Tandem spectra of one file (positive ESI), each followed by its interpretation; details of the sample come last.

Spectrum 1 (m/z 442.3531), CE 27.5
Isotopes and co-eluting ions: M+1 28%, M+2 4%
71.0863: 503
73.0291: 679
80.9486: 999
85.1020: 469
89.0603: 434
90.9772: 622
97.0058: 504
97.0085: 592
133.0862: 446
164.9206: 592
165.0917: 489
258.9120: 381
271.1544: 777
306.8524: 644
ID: The ion is C25H48NO5+. This scan alone may not settle the call. Some main peaks are unassigned, so the spectrum may be mixed. RT = 2.7 min

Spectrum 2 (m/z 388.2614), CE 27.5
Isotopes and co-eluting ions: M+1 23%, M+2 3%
80.9485: 49
82.9456: 38
89.0603: 99
97.0064: 100
97.0092: 40
133.0862: 80
164.9204: 45
175.0157: 48 (C6H8O4P+)
203.0470: 86 (C8H12O4P+)
231.0787: 106 (C10H16O4P+)
259.1099: 247 (C12H20O4P+)
287.1411: 999 (C14H24O4P+)
343.2035: 257 (C18H32O4P+)
347.2004: 36
ID: Ion C20H39NO4P+, likely [M+NH4]+ of C20H35O4P; structure open. RT = 2.7 min

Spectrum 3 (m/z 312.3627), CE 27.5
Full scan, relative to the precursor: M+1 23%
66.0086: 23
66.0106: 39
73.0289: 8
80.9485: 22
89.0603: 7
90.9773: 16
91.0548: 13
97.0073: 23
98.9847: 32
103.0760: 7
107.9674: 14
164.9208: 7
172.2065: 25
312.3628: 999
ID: Low-mass fragments fit 172.2065 C11H26N+, 103.0760 C5H11O2+, 91.0548 C7H7+, 89.0603 C4H9O2+, 73.0289 C3H5O2+. No confident formula. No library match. RT = 2.7 min

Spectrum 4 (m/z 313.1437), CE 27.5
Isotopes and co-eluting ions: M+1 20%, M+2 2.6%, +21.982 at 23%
59.0500: 39
80.9486: 41
91.0549: 999 (C7H7+)
97.0066: 59
149.0236: 258 (C8H5O3+)
159.0208: 69
209.0811: 64 (C11H13O4+)
215.0839: 73
275.1414: 45
ID: Likely Benzyl butyl phthalate, CCCCOC(=O)c1ccccc1C(=O)OCc1ccccc1 or a close isomer (C19H20O4, [M+H]+). Class: Benzene and substituted derivatives. RT = 2.7 min.
Structure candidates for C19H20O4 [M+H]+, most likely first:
  Benzyl butyl phthalate, CCCCOC(=O)c1ccccc1C(=O)OCc1ccccc1, p=0.83
  none of these, p=0.17

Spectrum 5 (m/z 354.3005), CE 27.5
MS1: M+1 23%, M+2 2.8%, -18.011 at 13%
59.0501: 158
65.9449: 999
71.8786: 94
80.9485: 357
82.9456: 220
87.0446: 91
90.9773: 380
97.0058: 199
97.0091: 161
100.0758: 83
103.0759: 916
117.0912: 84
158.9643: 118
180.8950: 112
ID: Ion formula probably C21H40NO3+. This scan alone may not settle the call. Some main peaks are unassigned, so the spectrum may be mixed. RT = 2.8 min

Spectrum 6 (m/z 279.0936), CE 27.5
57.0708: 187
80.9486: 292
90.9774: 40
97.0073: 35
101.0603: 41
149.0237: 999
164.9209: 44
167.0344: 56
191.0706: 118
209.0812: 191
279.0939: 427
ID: Ion formula probably C18H16OP+. Some main peaks are unassigned, so the spectrum may be mixed. The spectrum may be mixed. RT = 2.8 min

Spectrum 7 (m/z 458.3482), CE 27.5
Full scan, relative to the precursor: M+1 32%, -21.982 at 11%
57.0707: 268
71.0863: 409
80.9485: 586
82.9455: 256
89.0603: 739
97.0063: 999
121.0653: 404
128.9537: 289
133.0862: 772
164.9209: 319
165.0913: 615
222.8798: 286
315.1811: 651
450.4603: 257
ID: Ion formula probably C25H48NO6+. Some main peaks are unassigned, so the spectrum may be mixed. RT = 2.8 min

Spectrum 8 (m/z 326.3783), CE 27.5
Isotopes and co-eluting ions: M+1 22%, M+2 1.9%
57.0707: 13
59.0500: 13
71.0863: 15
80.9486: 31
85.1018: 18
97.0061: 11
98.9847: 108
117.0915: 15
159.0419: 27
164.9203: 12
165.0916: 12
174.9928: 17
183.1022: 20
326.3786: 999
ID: Ion formula probably C22H48N+. The call may need more than this one scan. RT = 2.8 min

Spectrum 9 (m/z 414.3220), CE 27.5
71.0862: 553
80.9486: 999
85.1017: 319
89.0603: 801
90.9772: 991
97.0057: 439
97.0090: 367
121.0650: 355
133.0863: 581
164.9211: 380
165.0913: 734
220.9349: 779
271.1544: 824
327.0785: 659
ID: Ion C23H44NO5+, likely [M+NH4]+ of C23H40O5; structure open. Some main peaks are unassigned, so the spectrum may be mixed. The spectrum may be mixed. RT = 2.8 min

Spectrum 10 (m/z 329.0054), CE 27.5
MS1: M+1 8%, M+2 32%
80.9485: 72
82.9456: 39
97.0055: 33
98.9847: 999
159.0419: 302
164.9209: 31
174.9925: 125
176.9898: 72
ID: Ion formula probably C9H19Cl3O4P+. What was isolated is the M+2 isotope of that ion. RT = 2.8 min

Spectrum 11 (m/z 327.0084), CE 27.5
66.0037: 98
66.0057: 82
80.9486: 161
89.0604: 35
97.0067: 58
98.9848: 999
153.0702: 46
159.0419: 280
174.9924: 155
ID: Ion formula probably C9H19Cl3O4P+. The spectrum may be mixed. RT = 2.8 min

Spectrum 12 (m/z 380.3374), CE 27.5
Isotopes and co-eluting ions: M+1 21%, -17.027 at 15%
57.0708: 141 (C4H9+)
71.0863: 148 (C5H11+)
80.9485: 280
89.0604: 774
90.9773: 177
97.0075: 247
107.0706: 109 (C4H11O3+)
107.9673: 114
133.0861: 608
151.0968: 110 (C6H15O4+)
164.9206: 158
167.1284: 101
195.1230: 999 (C8H19O5+)
251.0469: 188
ID: Tentatively 3,6,9,12-Tetraoxatetracosan-1-ol, CCCCCCCCCCCCOCCOCCOCCOCCO or a related isomer (C20H42O5, [M+NH4]+). Class: Organooxygen compounds. RT = 2.8 min.
Structure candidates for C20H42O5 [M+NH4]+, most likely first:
  3,6,9,12-Tetraoxatetracosan-1-ol, CCCCCCCCCCCCOCCOCCOCCOCCO, p=0.58
  2-[2-[2-(2-dodecan-2-yloxyethoxy)ethoxy]ethoxy]ethanol, CCCCCCCCCCC(C)OCCOCCOCCOCCO, p=0.15
  none of these, p=0.27

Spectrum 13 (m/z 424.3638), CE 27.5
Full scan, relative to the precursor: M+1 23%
82.9456: 122
89.0603: 768
90.9773: 457
97.0057: 162
97.0090: 184
133.0862: 999
149.1174: 147 (C7H17O3+)
151.0966: 163 (C6H15O4+)
164.9210: 304
177.1125: 137
220.9351: 614
239.1498: 455 (C10H23O6+)
288.9226: 130
306.8516: 303
ID: Tentatively Laureth-5, CCCCCCCCCCCCOCCOCCOCCOCCOCCO or a related isomer (C22H46O6, [M+NH4]+). Class: Organooxygen compounds. RT = 2.8 min.
Structure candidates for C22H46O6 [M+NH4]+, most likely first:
  Laureth-5, CCCCCCCCCCCCOCCOCCOCCOCCOCCO, p=0.58
  CCCCCCCCCCC(C)OCCOCCOCCOCCOCCO, p=0.11
  none of these, p=0.31

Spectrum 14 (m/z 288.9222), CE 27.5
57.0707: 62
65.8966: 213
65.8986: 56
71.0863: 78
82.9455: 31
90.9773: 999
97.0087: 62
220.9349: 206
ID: Likely inorganic or metal-containing ion. RT = 2.8 min

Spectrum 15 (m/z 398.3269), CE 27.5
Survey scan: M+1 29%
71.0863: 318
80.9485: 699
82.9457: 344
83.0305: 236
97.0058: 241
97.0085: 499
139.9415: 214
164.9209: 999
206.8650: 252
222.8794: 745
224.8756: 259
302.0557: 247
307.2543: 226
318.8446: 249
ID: Ion formula probably C23H44NO4+. This scan alone may not settle the call. Some main peaks are unassigned, so the spectrum may be mixed. RT = 2.8 min

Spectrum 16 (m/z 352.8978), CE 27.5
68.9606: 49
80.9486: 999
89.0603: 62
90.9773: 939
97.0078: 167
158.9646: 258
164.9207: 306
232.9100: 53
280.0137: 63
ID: Likely inorganic or metal-containing ion. RT = 2.8 min

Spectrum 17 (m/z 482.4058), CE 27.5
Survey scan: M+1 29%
66.0502: 202
66.0522: 300
80.9485: 105
85.1018: 77 (C6H13+)
89.0603: 999
90.9772: 137
97.0065: 153
133.0862: 838
149.1175: 124 (C7H17O3+)
177.1126: 171
220.9347: 115
283.1750: 268
288.9222: 79
306.8520: 85
ID: Ion C25H56NO7+, likely [M+NH4]+ of C25H52O7; structure open. Class: Organooxygen compounds. This scan alone may not settle the call. RT = 2.8 min.
Structure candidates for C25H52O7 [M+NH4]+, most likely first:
  CCCCCCCCCCCCCOCCOCCOCCOCCOCCOCCO, p=0.34
  none of these, p=0.66

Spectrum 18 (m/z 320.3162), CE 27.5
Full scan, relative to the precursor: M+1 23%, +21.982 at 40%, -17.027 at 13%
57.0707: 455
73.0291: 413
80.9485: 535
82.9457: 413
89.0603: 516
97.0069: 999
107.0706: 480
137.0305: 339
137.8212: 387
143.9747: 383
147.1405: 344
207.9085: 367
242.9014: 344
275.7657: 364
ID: Ion formula probably C18H42NO3+. This scan alone may not settle the call. Some main peaks are unassigned, so the spectrum may be mixed. RT = 2.9 min

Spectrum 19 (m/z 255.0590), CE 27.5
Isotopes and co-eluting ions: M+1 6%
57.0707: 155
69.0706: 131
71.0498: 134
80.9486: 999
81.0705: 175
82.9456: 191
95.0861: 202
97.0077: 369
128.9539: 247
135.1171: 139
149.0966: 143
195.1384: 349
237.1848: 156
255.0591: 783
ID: Low-mass fragments fit 71.0498 C4H7O+. No confident formula. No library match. RT = 2.9 min

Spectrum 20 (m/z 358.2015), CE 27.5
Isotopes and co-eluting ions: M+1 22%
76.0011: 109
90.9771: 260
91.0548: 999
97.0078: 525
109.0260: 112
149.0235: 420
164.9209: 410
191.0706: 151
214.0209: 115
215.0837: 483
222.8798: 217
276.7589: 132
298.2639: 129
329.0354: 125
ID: Ion formula probably C21H28NO4+. The call may need more than this one scan. Some main peaks are unassigned, so the spectrum may be mixed. RT = 2.9 min

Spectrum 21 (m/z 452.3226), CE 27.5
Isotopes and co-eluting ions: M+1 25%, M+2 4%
89.0603: 926 (C4H9O2+)
97.0088: 141
117.0551: 175 (C5H9O3+)
133.0862: 382 (C6H13O3+)
145.1226: 785 (C8H17O2+ from *CCOCCOCCCC)
149.1175: 197 (C7H17O3+)
155.0704: 726 (C8H11O3+)
157.0862: 153 (C8H13O3+)
163.1331: 999 (C8H19O3+ from *OCCOCCOCCCC)
173.0812: 145 (C8H13O4+)
217.1072: 272 (C10H17O5+)
239.1490: 180 (C10H23O6+)
255.1595: 203
317.1960: 390
ID: Likely Bis[2-(2-butoxyethoxy)ethyl] hexandioate, CCCCOCCOCCOC(=O)CCCCC(=O)OCCOCCOCCCC (C22H42O8, [M+NH4]+). RT = 2.9 min.
Structure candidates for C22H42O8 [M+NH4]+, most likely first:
  Bis[2-(2-butoxyethoxy)ethyl] hexandioate, CCCCOCCOCCOC(=O)CCCCC(=O)OCCOCCOCCCC, p=0.71
  none of these, p=0.29

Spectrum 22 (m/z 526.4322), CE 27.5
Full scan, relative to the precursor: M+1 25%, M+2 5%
57.0708: 66 (C4H9+)
80.9485: 68
89.0604: 761
97.0080: 110
131.0082: 55
133.0862: 999
149.1174: 81 (C7H17O3+)
177.1124: 203
179.8632: 62
214.9492: 68
221.1395: 62
327.2016: 163 (C14H31O8+)
385.0700: 53
435.8797: 51
ID: Ion C27H60NO8+, likely [M+NH4]+ of C27H56O8; structure open. Class: Organooxygen compounds. RT = 2.9 min.
Structure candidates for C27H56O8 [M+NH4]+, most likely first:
  CCCCCCCCCCCCCOCCOCCOCCOCCOCCOCCOCCO, p=0.27
  CC(C)CCCCCCCCCCOCCOCCOCCOCCOCCOCCOCCO, p=0.07
  CCCCCCCCCCCC(C)OCCOCCOCCOCCOCCOCCOCCO (in silico), p=0.04
  none of these, p=0.62

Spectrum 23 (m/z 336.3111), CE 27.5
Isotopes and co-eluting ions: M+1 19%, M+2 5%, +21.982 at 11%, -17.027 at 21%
57.0708: 125 (C4H9+)
71.0864: 155 (C5H11+)
80.9486: 818
82.9456: 160
85.1018: 137 (C6H13+)
89.0603: 810
90.9772: 172
97.0054: 296
97.0088: 419
107.0709: 185 (C4H11O3+)
133.0860: 245
151.0966: 999 (C6H15O4+)
214.2256: 109
293.0066: 113
ID: Tentatively Triethylene Glycol Monododecyl Ether, CCCCCCCCCCCCOCCOCCOCCO or a related isomer (C18H38O4, [M+NH4]+). Class: Organooxygen compounds. RT = 2.9 min.
Structure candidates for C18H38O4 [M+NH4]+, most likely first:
  Triethylene Glycol Monododecyl Ether, CCCCCCCCCCCCOCCOCCOCCO, p=0.67
  2-[2-(2-dodecan-3-yloxyethoxy)ethoxy]ethanol, CCCCCCCCCC(CC)OCCOCCOCCO, p=0.05
  2-[2-(2-dodecan-2-yloxyethoxy)ethoxy]ethanol, CCCCCCCCCCC(C)OCCOCCOCCO, p=0.05
  none of these, p=0.23

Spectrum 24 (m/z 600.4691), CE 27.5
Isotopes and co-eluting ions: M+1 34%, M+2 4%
57.0707: 113 (C4H9+)
71.0863: 221 (C5H11+)
85.1017: 118 (C6H13+)
89.0604: 999 (C4H9O2+)
97.0074: 372
133.0863: 805 (C6H13O3+)
144.0617: 107
149.1174: 175 (C7H17O3+)
152.0806: 106
177.1128: 284 (C8H17O4+)
222.8789: 124
373.8115: 119
539.2466: 130
555.2477: 110
ID: Likely Polidocanol, CCCCCCCCCCCCOCCOCCOCCOCCOCCOCCOCCOCCOCCO or a close isomer (C30H62O10, [M+NH4]+). RT = 2.9 min.
Structure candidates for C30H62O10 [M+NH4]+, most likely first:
  Polidocanol, CCCCCCCCCCCCOCCOCCOCCOCCOCCOCCOCCOCCOCCO, p=0.78
  none of these, p=0.22

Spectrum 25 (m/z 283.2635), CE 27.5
80.9486: 222
81.0706: 331 (C6H9+)
83.0861: 239 (C6H11+)
89.0604: 431
95.0861: 408 (C7H11+)
97.0086: 320
109.1016: 378 (C8H13+)
114.9618: 243
121.1015: 230 (C9H13+)
123.1171: 198 (C9H15+)
135.1172: 212 (C10H15+)
164.9209: 999
171.0242: 270
283.2635: 973 (C18H35O2+ (precursor))
ID: Ion C18H35O2+, likely [M+H]+ of C18H34O2; structure open. The spectrum may be mixed. RT = 2.9 min

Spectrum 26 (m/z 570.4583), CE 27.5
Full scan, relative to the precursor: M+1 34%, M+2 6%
55.0694: 83
57.0707: 72 (C4H9+)
87.0447: 185 (C4H7O2+)
89.0604: 999 (C4H9O2+)
97.0062: 142
131.0706: 116 (C6H11O3+)
133.0863: 675 (C6H13O3+)
149.1178: 207 (C7H17O3+)
177.1125: 177 (C8H17O4+)
202.7973: 87
304.7370: 76
337.3565: 85
413.0423: 71
501.7022: 85
ID: Ion C29H64NO9+, likely [M+NH4]+ of C29H60O9; structure open. Class: Organooxygen compounds. RT = 2.9 min.
Structure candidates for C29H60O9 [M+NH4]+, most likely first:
  CCCCCCCCCCCCCOCCOCCOCCOCCOCCOCCOCCOCCO, p=0.17
  CCCCCCCCCCCC(C)OCCOCCOCCOCCOCCOCCOCCOCCO, p=0.10
  CCCCCCCCCCOCCOCCOCCOCCOCCOCCOCCOCCOC(C)C, p=0.05
  CC(C)CCCCCCCCCCOCCOCCOCCOCCOCCOCCOCCOCCO, p=0.03
  none of these, p=0.65

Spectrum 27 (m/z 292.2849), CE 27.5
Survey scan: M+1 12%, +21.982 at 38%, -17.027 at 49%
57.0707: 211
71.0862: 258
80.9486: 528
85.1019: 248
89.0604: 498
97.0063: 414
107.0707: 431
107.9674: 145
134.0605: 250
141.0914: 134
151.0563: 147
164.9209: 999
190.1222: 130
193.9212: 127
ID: Ion C16H38NO3+, likely [M+NH4]+ of C16H34O3; structure open. Some main peaks are unassigned, so the spectrum may be mixed. RT = 2.9 min

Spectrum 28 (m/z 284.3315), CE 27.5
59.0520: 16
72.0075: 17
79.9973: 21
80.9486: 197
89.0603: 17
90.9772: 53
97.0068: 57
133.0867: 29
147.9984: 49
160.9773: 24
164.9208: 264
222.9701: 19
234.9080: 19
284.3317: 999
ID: No confident formula. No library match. The spectrum may be mixed. RT = 2.9 min

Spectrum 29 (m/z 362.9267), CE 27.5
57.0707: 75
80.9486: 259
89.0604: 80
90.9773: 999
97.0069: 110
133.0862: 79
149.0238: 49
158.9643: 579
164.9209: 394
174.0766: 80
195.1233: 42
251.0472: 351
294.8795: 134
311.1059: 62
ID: Probably not a sample metabolite as such: salt cluster ion, C5H5O10Na6+. The spectrum may be mixed. RT = 2.9 min

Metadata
Sample origin: Homo sapiens
Acquired on: Thermo Q Exactive Orbitrap
Strain: TERT-hWA
Extract: hexane phase
Method: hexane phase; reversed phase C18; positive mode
Time: day 12
Treatment: adipogenic differentiation cocktail
Material: Adipocyte spheroids
Data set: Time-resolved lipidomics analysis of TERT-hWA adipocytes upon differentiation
